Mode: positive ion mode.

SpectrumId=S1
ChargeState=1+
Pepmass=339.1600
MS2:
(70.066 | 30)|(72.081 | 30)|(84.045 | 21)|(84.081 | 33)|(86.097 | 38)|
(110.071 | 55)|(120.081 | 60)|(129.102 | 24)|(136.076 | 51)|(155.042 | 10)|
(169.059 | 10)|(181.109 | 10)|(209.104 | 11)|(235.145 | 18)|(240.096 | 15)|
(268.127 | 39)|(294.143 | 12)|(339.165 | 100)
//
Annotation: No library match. Candidate ion formulas, none certain: C14H23N6O2S+, score 0.11. Small ions: 136.076 C8H10NO+, 120.081 C8H10N+, 110.071 C5H8N3+, 86.097 C5H12N+, 84.081 C5H10N+, 84.045 C4H6NO+, 72.081 C4H10N+, 70.066 C4H8N+. Elutes at 34 s.

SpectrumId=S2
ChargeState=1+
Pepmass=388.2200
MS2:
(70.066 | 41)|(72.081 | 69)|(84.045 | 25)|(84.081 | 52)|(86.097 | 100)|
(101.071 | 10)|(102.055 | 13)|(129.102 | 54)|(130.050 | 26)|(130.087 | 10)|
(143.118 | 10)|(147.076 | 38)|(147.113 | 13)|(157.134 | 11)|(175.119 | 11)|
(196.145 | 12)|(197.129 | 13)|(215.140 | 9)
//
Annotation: Tentatively Gln-Leu-Gln, CC(C)CC(NC(=O)C(N)CCC(N)=O)C(=O)NC(CCC(N)=O)C(=O)O or a related isomer (C16H29N5O6, [M+H]+). Likely class: Polypeptides. Estimated probability 0.51. Elutes at 34 s.
Peaks:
- 70.066 = C4H8N+
- 72.081 = C4H10N+
- 84.045 = C4H6NO+
- 84.081 = C5H10N+
- 86.097 = C5H12N+
- 101.071 = C4H9N2O+
- 102.055 = C4H8NO2+
- 130.050 = C5H8NO3+
- 130.087 = C6H12NO2+
- 143.118 = C7H15N2O+
- 147.076 = C5H11N2O3+
- 147.113 = C6H15N2O2+
- 157.134 = C8H17N2O+
- 175.119 = C6H15N4O2+
- 196.145 = C10H18N3O+
- 197.129 = C10H17N2O2+
- 215.140 = C10H19N2O3+
Possible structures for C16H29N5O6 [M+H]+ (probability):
- Gln-Leu-Gln, CC(C)CC(NC(=O)C(N)CCC(N)=O)C(=O)NC(CCC(N)=O)C(=O)O, p=0.15
- something else, p=0.85

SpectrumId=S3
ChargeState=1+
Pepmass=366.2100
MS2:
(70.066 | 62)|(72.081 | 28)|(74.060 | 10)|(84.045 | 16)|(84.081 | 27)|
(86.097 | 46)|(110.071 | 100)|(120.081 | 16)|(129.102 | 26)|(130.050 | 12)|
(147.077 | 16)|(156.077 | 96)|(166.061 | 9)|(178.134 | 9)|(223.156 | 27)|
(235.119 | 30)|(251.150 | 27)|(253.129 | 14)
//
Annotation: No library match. Formula: undetermined. Small ions: 156.077 C6H10N3O2+, 147.077 C5H11N2O3+, 130.050 C5H8NO3+, 120.081 C8H10N+, 110.071 C5H8N3+, 86.097 C5H12N+, 84.081 C5H10N+, 84.045 C4H6NO+, 74.060 C3H8NO+, 72.081 C4H10N+, 70.066 C4H8N+. Elutes at 34 s.

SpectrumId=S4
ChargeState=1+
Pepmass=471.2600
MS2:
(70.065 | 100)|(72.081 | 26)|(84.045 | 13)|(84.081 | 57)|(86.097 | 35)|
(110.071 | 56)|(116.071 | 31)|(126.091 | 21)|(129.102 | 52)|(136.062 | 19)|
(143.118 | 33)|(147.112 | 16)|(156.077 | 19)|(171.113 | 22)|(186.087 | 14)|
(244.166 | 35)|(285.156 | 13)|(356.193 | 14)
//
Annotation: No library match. Candidate ion formulas, none certain: C25H35N4O5+, score 0.27. Small ions: 171.113 C8H15N2O2+, 156.077 C6H10N3O2+, 147.112 C6H15N2O2+, 143.118 C7H15N2O+, 136.062 C5H6N5+, 126.091 C7H12NO+, 116.071 C5H10NO2+, 110.071 C5H8N3+, 86.097 C5H12N+, 84.081 C5H10N+, 84.045 C4H6NO+, 72.081 C4H10N+, 70.065 C4H8N+. Elutes at 34 s.

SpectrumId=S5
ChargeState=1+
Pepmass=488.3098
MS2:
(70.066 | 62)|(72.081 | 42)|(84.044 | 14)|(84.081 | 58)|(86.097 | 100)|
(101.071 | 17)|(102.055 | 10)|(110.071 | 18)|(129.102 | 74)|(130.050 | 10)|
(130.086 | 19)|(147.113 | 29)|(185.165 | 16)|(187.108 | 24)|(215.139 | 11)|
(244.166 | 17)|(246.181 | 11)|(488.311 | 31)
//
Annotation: Likely formula C22H41N5O7 ([M+H]+, ion C22H42N5O7+). Estimated probability 0.86. Elutes at 34 s.
Peaks:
- 70.066 = C4H8N+
- 72.081 = C4H10N+
- 84.044 = C4H6NO+
- 84.081 = C5H10N+
- 86.097 = C5H12N+
- 101.071 = C4H9N2O+
- 102.055 = C4H8NO2+
- 110.071 = C5H8N3+
- 130.050 = C5H8NO3+
- 130.086 = C6H12NO2+
- 147.113 = C6H15N2O2+
- 185.165 = C10H21N2O+
- 187.108 = C8H15N2O3+
- 215.139 = C10H19N2O3+
- 244.166 = C11H22N3O3+
- 246.181 = C11H24N3O3+
- 488.311 = C22H42N5O7+ (precursor)
Possible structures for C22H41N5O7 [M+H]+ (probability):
- CC(C)CC(NC(=O)C(N)CCC(=O)O)C(=O)NC(C(=O)NC(CCCCN)C(=O)O)C(C)C (in silico), p=0.05
- CCC(C)C(NC(=O)C(N)CCC(=O)O)C(=O)NC(C(=O)NC(CCCCN)C(=O)O)C(C)C (in silico), p=0.03
- CC(C)CC(N)C(=O)NC(CCC(=O)O)C(=O)NC(C(=O)NC(CCCCN)C(=O)O)C(C)C (in silico), p=0.03
- something else, p=0.89

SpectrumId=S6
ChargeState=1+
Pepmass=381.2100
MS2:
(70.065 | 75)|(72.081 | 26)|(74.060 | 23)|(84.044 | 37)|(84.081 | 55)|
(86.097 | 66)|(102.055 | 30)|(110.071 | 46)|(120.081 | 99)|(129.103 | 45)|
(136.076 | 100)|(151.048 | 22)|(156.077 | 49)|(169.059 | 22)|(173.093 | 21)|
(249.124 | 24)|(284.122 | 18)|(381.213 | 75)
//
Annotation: Likely formula C16H30N4O5 ([M+Na]+, ion C16H30N4NaO5+). Estimated probability 0.75. Elutes at 35 s.
Peaks:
- 70.065 = C4H8N+
- 72.081 = C4H10N+
- 74.060 = C3H8NO+
- 84.044 = C4H6NO+
- 84.081 = C5H10N+
- 86.097 = C5H12N+
- 102.055 = C4H8NO2+
- 110.071 = C5H8N3+
- 120.081 = C8H10N+
- 136.076 = C8H10NO+
- 151.048 = C5H8N2NaO2+
- 156.077 = C6H10N3O2+
- 169.059 = C5H10N2NaO3+
- 173.093 = C7H13N2O3+
- 249.124 = C13H17N2O3+
- 284.122 = C10H19N3NaO5+ (C6H11N lost)
- 381.213 = C16H30N4NaO5+ (precursor)

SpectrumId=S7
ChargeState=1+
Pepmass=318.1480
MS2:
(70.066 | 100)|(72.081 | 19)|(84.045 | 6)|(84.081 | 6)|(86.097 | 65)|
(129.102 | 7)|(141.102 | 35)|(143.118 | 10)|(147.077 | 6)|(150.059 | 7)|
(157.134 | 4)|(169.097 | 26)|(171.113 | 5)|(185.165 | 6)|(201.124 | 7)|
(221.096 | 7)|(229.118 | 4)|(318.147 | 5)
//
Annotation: Tentatively Pro-Ala-Met, CSCCC(NC(=O)C(C)NC(=O)C1CCCN1)C(=O)O or a related isomer (C13H23N3O4S, [M+H]+). Likely class: Carboxylic acids and derivatives. Estimated probability 0.54. Elutes at 35 s.
Peaks:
- 70.066 = C4H8N+
- 72.081 = C4H10N+
- 84.045 = C4H6NO+
- 84.081 = C5H10N+
- 86.097 = C5H12N+
- 141.102 = C7H13N2O+
- 143.118 = C7H15N2O+
- 147.077 = C5H11N2O3+
- 150.059 = C5H12NO2S+
- 157.134 = C8H17N2O+
- 169.097 = C8H13N2O2+
- 171.113 = C8H15N2O2+
- 185.165 = C10H21N2O+
- 201.124 = C9H17N2O3+
- 221.096 = C8H17N2O3S+ (C5H7NO lost)
- 229.118 = C10H17N2O4+ (C3H7NS lost)
- 318.147 = C13H24N3O4S+ (precursor)
Possible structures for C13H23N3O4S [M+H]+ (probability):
- Pro-Ala-Met, CSCCC(NC(=O)C(C)NC(=O)C1CCCN1)C(=O)O, p=0.54
- something else, p=0.46

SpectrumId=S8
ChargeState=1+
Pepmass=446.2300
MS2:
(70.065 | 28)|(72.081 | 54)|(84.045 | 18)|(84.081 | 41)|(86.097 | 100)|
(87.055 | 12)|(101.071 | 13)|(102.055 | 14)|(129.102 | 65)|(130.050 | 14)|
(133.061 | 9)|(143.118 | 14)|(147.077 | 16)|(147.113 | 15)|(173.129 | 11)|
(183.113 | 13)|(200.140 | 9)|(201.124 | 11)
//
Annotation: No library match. Formula: undetermined. Small ions: 173.129 C8H17N2O2+, 147.113 C6H15N2O2+, 147.077 C5H11N2O3+, 143.118 C7H15N2O+, 130.050 C5H8NO3+, 102.055 C4H8NO2+, 101.071 C4H9N2O+, 87.055 C3H7N2O+, 86.097 C5H12N+, 84.081 C5H10N+, 84.045 C4H6NO+, 72.081 C4H10N+, 70.065 C4H8N+. Elutes at 35 s.

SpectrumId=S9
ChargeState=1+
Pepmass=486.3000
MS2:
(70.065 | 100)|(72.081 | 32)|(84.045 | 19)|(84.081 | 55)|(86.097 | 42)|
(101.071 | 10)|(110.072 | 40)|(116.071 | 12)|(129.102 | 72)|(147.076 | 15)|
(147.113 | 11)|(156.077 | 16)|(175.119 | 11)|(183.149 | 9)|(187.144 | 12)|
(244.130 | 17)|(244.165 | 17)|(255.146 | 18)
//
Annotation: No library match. Candidate ion formulas, none certain: C24H44N3O5S+, score 0.42. Small ions: 147.113 C6H15N2O2+, 147.076 C5H11N2O3+, 116.071 C5H10NO2+, 110.072 C5H8N3+, 101.071 C4H9N2O+, 86.097 C5H12N+, 84.081 C5H10N+, 84.045 C4H6NO+, 72.081 C4H10N+, 70.065 C4H8N+. Elutes at 36 s.

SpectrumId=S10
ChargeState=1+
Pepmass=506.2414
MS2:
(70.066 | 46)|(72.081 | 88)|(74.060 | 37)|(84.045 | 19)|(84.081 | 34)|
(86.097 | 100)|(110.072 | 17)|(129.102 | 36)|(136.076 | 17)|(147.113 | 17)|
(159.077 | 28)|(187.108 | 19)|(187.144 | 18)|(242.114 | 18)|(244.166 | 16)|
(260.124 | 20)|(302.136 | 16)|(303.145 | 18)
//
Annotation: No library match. Formula: undetermined. Small ions: 159.077 C6H11N2O3+, 147.113 C6H15N2O2+, 136.076 C8H10NO+, 110.072 C5H8N3+, 86.097 C5H12N+, 84.081 C5H10N+, 84.045 C4H6NO+, 74.060 C3H8NO+, 72.081 C4H10N+, 70.066 C4H8N+. Elutes at 36 s.

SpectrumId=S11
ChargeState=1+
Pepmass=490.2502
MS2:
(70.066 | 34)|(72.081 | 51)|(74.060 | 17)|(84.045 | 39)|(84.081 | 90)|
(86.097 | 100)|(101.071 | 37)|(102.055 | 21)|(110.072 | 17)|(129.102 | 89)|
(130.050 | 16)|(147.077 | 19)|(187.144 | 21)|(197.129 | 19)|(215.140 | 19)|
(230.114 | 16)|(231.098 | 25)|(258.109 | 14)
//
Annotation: Ion formula C20H36N5O9+; adduct and structure open. A better scan would help confirm this. Estimated probability 0.91. Elutes at 36 s.
Peaks:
- 70.066 = C4H8N+
- 72.081 = C4H10N+
- 74.060 = C3H8NO+
- 84.045 = C4H6NO+
- 84.081 = C5H10N+
- 86.097 = C5H12N+
- 101.071 = C4H9N2O+
- 102.055 = C4H8NO2+
- 110.072 = C5H8N3+
- 130.050 = C5H8NO3+
- 147.077 = C5H11N2O3+
- 187.144 = C9H19N2O2+
- 197.129 = C10H17N2O2+
- 215.140 = C10H19N2O3+
- 230.114 = C9H16N3O4+
- 231.098 = C9H15N2O5+
- 258.109 = C10H16N3O5+

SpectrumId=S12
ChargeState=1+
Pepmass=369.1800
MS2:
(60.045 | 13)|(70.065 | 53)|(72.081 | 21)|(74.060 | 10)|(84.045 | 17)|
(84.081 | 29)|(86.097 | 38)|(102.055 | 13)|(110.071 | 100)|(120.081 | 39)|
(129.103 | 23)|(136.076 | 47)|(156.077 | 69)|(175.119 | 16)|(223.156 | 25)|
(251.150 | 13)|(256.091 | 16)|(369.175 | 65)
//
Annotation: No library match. Formula: undetermined. Small ions: 156.077 C6H10N3O2+, 136.076 C8H10NO+, 120.081 C8H10N+, 110.071 C5H8N3+, 102.055 C4H8NO2+, 86.097 C5H12N+, 84.081 C5H10N+, 84.045 C4H6NO+, 74.060 C3H8NO+, 72.081 C4H10N+, 70.065 C4H8N+, 60.045 C2H6NO+. Elutes at 36 s.

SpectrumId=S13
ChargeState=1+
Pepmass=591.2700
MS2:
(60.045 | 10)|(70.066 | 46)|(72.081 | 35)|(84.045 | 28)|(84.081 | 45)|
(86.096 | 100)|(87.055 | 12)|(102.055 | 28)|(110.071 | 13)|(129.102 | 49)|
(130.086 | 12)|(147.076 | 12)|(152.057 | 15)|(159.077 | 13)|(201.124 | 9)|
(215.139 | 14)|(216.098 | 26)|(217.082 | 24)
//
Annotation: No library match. Formula: undetermined. Small ions: 159.077 C6H11N2O3+, 147.076 C5H11N2O3+, 130.086 C6H12NO2+, 110.071 C5H8N3+, 102.055 C4H8NO2+, 87.055 C3H7N2O+, 86.096 C5H12N+, 84.081 C5H10N+, 84.045 C4H6NO+, 72.081 C4H10N+, 70.066 C4H8N+, 60.045 C2H6NO+. Elutes at 36 s.

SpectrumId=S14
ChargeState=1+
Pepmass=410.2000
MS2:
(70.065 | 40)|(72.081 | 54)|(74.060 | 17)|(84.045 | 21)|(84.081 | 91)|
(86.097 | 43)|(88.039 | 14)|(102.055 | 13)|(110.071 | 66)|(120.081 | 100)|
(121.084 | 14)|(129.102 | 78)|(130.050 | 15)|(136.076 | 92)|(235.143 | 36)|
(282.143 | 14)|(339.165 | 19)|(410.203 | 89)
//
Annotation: Likely formula C16H29N5O6 ([M+Na]+, ion C16H29N5NaO6+). A better scan would help confirm this. Estimated probability 0.86. Elutes at 37 s.
Peaks:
- 70.065 = C4H8N+
- 72.081 = C4H10N+
- 74.060 = C3H8NO+
- 84.045 = C4H6NO+
- 84.081 = C5H10N+
- 86.097 = C5H12N+
- 88.039 = C3H6NO2+
- 102.055 = C4H8NO2+
- 110.071 = C5H8N3+
- 120.081 = C8H10N+
- 130.050 = C5H8NO3+
- 136.076 = C8H10NO+
- 235.143 = C11H17N5O+•
- 282.143 = C11H21N3NaO4+
- 339.165 = C13H24N4NaO5+ (C3H5NO lost)
- 410.203 = C16H29N5NaO6+ (precursor)

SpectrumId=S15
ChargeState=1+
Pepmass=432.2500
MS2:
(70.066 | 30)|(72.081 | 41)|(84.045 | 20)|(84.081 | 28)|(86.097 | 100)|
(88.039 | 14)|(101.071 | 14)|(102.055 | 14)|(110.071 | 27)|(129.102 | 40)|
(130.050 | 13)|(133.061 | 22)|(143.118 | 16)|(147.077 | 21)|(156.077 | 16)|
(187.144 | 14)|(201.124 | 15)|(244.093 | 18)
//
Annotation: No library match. Candidate ion formulas, none certain: C23H34N3O5+, score 0.28. Small ions: 156.077 C6H10N3O2+, 147.077 C5H11N2O3+, 143.118 C7H15N2O+, 130.050 C5H8NO3+, 110.071 C5H8N3+, 102.055 C4H8NO2+, 101.071 C4H9N2O+, 88.039 C3H6NO2+, 86.097 C5H12N+, 84.081 C5H10N+, 84.045 C4H6NO+, 72.081 C4H10N+, 70.066 C4H8N+. Elutes at 37 s.

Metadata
Sample origin: Mus musculus
Instrument: Q Exactive
Material: jejunum
Method: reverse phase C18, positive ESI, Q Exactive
Extract: methanol-water (1:1)
Dataset: ABX 3D Mouse Plates 1-16
Keywords: 3DMouse
